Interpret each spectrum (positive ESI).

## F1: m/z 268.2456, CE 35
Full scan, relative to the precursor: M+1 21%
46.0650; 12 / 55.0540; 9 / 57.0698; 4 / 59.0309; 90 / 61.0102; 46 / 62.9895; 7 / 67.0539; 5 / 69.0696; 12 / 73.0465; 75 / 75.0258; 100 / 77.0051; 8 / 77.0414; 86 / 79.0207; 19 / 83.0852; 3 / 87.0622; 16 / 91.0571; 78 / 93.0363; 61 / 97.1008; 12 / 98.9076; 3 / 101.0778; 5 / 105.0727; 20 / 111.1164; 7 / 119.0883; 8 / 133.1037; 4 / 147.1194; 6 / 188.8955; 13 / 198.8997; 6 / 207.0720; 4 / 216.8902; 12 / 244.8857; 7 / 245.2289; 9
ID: Fragments with one fitting formula: 55.0540 C4H7+, 46.0650 C2H8N+. No formula scored well. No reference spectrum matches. Eluted at 886 s.

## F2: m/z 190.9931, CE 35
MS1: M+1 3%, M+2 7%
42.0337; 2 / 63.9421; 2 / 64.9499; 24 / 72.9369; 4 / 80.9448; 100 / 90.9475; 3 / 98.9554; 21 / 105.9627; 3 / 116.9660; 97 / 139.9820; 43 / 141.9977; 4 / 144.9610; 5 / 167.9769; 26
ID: Reads as inorganic or metal-containing ion. Estimated probability 0.80. Eluted at 885 s.

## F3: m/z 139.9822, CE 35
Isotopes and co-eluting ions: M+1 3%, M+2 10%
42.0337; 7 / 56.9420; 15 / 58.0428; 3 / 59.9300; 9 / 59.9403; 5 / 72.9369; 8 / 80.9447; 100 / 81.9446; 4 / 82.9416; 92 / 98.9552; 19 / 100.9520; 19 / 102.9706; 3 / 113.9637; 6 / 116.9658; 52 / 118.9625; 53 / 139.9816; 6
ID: Reads as inorganic or metal-containing ion. Estimated probability 0.80. Eluted at 884 s.

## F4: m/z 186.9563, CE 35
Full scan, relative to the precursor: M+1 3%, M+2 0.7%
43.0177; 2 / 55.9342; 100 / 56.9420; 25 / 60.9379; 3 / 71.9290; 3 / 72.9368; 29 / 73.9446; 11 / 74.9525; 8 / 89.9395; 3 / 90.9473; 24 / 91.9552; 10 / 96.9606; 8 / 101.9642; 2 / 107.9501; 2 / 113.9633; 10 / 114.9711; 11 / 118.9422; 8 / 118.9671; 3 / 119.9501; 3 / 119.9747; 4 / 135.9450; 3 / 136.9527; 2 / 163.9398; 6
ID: Reads as inorganic or metal-containing ion. Estimated probability 0.80. Eluted at 884 s.

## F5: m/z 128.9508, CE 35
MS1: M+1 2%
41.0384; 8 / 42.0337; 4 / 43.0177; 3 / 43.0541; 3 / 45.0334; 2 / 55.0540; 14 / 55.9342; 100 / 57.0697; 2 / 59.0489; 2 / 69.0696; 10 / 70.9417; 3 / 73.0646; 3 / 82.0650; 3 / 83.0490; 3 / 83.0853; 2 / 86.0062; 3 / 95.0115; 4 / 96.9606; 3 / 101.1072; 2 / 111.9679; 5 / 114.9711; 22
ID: Reads as inorganic or metal-containing ion. A better scan would help confirm this. Estimated probability 0.78. Eluted at 885 s.

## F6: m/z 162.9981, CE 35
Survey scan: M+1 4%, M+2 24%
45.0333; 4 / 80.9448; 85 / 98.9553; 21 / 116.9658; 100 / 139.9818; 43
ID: Reads as inorganic or metal-containing ion. Estimated probability 0.80. Eluted at 886 s.

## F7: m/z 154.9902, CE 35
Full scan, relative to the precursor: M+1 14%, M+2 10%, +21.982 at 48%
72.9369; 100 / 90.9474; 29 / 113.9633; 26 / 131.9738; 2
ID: Reads as inorganic or metal-containing ion. Estimated probability 0.80. Eluted at 884 s.

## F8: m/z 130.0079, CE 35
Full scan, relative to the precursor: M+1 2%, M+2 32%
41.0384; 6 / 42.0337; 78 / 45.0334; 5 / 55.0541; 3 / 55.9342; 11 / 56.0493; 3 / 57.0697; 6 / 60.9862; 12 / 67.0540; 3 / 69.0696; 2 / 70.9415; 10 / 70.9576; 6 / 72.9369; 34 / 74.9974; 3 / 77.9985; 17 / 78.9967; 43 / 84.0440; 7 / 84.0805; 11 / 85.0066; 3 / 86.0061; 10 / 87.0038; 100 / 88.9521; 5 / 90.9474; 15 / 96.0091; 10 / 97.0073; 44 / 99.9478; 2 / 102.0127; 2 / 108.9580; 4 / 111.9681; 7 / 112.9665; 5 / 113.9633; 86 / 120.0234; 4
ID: Fragments with one fitting formula: 42.0337 C2H4N+. No formula scored well. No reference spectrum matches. Eluted at 885 s.

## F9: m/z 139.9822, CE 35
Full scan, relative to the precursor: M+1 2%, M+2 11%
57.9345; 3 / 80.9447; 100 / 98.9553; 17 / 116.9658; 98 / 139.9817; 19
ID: Reads as inorganic or metal-containing ion. Estimated probability 0.80. Eluted at 883 s.

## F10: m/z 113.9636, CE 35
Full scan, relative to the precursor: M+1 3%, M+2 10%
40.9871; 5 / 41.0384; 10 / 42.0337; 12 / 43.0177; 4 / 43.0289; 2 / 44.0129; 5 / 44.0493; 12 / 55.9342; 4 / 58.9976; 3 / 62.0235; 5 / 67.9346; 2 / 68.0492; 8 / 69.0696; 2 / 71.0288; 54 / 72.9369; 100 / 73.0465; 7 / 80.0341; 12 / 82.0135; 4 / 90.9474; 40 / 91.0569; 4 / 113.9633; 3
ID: Probably not a sample metabolite as such: iron adduct ion, FeC2H4NO+. A better scan would help confirm this. Estimated probability 0.95. Eluted at 884 s.

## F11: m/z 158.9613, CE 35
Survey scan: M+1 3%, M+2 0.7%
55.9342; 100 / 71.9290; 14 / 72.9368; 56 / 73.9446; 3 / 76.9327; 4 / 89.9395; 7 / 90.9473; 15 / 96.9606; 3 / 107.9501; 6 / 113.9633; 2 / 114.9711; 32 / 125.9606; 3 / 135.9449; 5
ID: Reads as inorganic or metal-containing ion. Estimated probability 0.80. Eluted at 884 s.

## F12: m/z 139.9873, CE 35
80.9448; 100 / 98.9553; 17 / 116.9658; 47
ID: Reads as inorganic or metal-containing ion. Estimated probability 0.80. The spectrum may be mixed. Eluted at 885 s.

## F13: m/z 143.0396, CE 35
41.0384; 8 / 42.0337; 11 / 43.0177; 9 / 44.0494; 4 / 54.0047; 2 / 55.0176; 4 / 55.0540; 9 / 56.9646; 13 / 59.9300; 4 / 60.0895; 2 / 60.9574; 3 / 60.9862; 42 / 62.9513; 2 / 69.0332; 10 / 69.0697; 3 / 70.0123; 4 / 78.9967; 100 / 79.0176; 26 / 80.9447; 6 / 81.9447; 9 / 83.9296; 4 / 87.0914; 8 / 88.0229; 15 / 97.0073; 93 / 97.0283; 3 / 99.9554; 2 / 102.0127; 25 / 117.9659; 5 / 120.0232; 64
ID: Fragments with one fitting formula: 69.0332 C4H5O+, 42.0337 C2H4N+. No formula scored well. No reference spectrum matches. The spectrum may be mixed. Eluted at 886 s.

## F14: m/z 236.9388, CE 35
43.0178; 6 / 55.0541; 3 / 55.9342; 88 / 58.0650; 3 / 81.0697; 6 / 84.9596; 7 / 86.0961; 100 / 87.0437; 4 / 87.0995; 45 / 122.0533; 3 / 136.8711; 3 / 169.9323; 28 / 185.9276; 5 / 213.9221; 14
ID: Reads as inorganic or metal-containing ion. Estimated probability 0.80. Eluted at 885 s.

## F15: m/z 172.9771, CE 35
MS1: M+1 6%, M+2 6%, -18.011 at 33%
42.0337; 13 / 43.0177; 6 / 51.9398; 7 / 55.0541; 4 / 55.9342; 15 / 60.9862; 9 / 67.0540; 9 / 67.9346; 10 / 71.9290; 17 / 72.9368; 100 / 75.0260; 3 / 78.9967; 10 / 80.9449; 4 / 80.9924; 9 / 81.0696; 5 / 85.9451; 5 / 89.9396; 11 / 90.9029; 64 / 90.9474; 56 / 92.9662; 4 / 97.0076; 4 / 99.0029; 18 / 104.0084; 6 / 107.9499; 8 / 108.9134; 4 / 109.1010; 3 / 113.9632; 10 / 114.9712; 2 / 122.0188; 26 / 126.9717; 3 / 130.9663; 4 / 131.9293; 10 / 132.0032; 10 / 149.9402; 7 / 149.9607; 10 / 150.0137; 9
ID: Reads as inorganic or metal-containing ion. Estimated probability 0.80. Eluted at 885 s.

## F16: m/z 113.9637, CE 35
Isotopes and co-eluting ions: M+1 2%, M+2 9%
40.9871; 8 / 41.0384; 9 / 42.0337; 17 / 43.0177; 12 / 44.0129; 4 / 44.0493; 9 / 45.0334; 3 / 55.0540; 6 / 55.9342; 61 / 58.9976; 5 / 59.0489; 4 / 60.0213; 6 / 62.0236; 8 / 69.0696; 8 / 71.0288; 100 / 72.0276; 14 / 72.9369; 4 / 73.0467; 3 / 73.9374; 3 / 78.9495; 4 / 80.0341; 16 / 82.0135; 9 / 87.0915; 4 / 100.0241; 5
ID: Probably not a sample metabolite as such: iron adduct ion, FeC2H4NO+. A better scan would help confirm this. Estimated probability 0.95. Eluted at 885 s.

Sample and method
Species: Homo sapiens
Acquired on: Thermo Orbitrap Fusion Lumos Tribrid
This injection: clinical group: leukemia, short-term responder to CD19 CAR T therapy; time: day 28 after CAR T infusion; material: bone marrow serum; method: reversed-phase positive; treatment: CD19 CAR T cell therapy; outcome: Short term responders
Title: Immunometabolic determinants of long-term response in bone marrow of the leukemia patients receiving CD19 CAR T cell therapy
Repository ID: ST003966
